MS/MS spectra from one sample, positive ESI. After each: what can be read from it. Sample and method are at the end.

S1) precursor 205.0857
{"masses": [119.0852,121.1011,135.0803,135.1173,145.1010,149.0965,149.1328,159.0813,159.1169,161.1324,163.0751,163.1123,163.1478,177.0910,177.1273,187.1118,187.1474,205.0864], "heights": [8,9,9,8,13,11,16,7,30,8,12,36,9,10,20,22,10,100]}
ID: Ion formula probably C12H13O3+. This scan alone may not settle the call. RT = 980 s

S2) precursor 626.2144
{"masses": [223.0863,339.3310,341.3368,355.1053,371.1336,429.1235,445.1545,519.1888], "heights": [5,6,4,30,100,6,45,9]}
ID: Reads as siloxane background ion. This scan alone may not settle the call. RT = 990 s

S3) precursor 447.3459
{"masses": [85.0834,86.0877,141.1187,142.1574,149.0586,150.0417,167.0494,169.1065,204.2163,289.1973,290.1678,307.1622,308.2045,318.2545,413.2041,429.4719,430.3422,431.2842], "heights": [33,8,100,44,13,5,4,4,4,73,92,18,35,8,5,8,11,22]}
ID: Ion formula probably C28H47O4+. This scan alone may not settle the call. Some main peaks are unassigned, so the spectrum may be mixed. RT = 1029 s

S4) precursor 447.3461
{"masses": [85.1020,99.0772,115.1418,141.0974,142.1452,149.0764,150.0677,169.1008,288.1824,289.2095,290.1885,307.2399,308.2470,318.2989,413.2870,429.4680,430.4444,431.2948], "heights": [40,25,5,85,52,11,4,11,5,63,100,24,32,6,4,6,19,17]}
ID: Ion formula probably C28H47O4+. Some main peaks are unassigned, so the spectrum may be mixed. RT = 1055 s

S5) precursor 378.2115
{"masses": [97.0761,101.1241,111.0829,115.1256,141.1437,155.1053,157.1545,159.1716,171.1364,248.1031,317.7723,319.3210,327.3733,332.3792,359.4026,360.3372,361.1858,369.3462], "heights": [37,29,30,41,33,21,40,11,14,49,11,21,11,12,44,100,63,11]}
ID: Neutral losses: NH3 to 361.1858. By mass alone: 97.0761 C5H9N2+. RT = 1061 s

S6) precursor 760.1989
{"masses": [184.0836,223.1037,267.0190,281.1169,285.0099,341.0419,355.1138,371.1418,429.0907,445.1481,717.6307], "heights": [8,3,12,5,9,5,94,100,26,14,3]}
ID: Reads as siloxane background ion. This scan alone may not settle the call. RT = 1094 s

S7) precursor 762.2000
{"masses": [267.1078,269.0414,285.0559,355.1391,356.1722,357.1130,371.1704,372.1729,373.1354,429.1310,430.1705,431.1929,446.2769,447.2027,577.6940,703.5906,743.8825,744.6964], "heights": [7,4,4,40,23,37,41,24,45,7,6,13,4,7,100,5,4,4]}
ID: Reads as siloxane background ion. This scan alone may not settle the call. RT = 1096 s

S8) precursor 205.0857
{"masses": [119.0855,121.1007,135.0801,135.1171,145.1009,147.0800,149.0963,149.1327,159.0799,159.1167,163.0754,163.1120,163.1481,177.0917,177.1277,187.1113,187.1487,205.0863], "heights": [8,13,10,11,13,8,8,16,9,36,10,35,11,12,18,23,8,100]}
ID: Ion formula probably C12H13O3+. This scan alone may not settle the call. RT = 1099 s

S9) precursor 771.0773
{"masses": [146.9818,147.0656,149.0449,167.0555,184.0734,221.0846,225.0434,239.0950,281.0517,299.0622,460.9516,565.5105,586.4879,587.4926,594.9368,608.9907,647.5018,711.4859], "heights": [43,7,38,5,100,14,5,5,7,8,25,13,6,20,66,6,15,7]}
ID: Reads as siloxane background ion. RT = 1186 s

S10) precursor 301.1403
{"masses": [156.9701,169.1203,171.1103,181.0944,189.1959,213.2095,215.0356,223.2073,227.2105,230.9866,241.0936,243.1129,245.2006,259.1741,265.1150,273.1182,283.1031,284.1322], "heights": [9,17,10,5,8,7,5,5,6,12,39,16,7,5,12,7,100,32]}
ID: The ion is C16H22NaO4+. Another ion of the same compound would help confirm this. Some main peaks are unassigned, so the spectrum may be mixed. RT = 1219 s

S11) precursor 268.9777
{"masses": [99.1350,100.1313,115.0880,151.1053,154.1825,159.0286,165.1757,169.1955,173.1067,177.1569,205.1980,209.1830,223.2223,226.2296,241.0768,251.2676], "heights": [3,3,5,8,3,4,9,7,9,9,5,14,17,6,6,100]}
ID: No annotation. RT = 1244 s

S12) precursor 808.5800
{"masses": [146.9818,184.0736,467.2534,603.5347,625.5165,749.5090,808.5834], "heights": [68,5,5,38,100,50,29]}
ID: Ion formula probably C44H84NNaO8P+. Likely class: Glycerophospholipids. RT = 1252 s.
Fragment ions: 808.5834: precursor; 749.5090: C41H75NaO8P+; 603.5347: C39H71O4+; 467.2534: C23H41NaO6P+; 146.9818: C2H5NaO4P+

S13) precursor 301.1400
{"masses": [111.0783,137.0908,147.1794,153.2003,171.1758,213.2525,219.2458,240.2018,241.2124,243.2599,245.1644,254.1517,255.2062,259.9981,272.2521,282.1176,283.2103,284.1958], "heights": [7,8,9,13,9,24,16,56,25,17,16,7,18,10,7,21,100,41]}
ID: The ion is C16H22NaO4+. Another ion of the same compound would help confirm this. Some main peaks are unassigned, so the spectrum may be mixed. RT = 1261 s

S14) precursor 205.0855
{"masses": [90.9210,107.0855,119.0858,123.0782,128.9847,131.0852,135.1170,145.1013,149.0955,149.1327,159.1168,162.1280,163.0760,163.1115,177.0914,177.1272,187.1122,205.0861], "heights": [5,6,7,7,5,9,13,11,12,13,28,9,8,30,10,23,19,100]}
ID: Ion formula probably C12H13O3+. Possibly formed in the source. RT = 1266 s

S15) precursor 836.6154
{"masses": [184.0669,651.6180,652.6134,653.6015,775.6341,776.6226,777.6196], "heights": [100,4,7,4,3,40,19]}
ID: Ion formula probably C48H87NO8P+. This scan alone may not settle the call. Some main peaks are unassigned, so the spectrum may be mixed. RT = 1293 s

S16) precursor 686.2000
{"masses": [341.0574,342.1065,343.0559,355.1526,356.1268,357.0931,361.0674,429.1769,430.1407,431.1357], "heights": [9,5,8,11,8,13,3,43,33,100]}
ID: Reads as siloxane background ion. This scan alone may not settle the call. RT = 1321 s

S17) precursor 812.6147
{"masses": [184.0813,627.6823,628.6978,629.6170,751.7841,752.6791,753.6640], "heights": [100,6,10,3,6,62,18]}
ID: Ion formula probably C46H87NO8P+. RT = 1329 s

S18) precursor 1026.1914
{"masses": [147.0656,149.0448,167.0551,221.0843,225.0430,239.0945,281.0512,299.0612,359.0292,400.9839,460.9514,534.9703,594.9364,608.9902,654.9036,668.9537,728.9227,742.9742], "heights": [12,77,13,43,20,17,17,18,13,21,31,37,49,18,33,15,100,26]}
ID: By mass alone: 149.0448 C5H9O5+, 147.0656 C6H11O4+. RT = 1365 s

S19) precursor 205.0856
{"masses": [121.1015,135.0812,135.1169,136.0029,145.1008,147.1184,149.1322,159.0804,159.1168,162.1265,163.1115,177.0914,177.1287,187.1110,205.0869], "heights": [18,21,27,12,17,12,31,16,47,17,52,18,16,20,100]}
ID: The ion is C12H13O3+. This scan alone may not settle the call. RT = 1395 s

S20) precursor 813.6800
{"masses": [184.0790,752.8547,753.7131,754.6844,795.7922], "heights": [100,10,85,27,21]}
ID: The ion is C47H94N2O6P+. This scan alone may not settle the call. Some main peaks are unassigned, so the spectrum may be mixed. RT = 1427 s

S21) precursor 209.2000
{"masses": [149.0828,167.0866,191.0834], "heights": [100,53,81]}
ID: Ion formula probably C13H25N2+. This scan alone may not settle the call. Some main peaks are unassigned, so the spectrum may be mixed. RT = 1439 s

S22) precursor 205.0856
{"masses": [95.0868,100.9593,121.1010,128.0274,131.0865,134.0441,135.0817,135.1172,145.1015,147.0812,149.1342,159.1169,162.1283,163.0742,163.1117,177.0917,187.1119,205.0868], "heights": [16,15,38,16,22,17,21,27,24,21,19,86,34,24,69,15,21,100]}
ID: The ion is C12H13O3+. This scan alone may not settle the call. RT = 1448 s

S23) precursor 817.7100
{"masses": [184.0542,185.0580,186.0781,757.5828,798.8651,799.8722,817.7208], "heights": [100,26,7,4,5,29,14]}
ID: Ion formula probably C47H98N2O6P+. This scan alone may not settle the call. Some main peaks are unassigned, so the spectrum may be mixed. RT = 1468 s

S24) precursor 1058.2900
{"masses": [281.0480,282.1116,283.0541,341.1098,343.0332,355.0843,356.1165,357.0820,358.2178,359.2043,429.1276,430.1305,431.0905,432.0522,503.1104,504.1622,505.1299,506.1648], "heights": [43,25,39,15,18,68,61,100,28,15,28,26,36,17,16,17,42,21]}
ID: Reads as siloxane background ion. This scan alone may not settle the call. RT = 1512 s

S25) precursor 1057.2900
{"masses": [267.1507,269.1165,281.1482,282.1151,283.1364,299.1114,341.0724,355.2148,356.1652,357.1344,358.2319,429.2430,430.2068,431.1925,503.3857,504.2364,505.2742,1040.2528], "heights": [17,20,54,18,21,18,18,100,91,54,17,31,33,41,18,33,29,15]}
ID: Reads as siloxane background ion. This scan alone may not settle the call. RT = 1521 s

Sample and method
Sample origin: Homo sapiens
MS platform: LTQ Orbitrap Velos
Time: 0 h
Method: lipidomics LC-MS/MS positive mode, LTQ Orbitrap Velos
Treatment: mock infection (no virus)
Material: hepatocarcinoma cell line cells
Extract: chloroform/methanol lipid phase (MPLEx)
Data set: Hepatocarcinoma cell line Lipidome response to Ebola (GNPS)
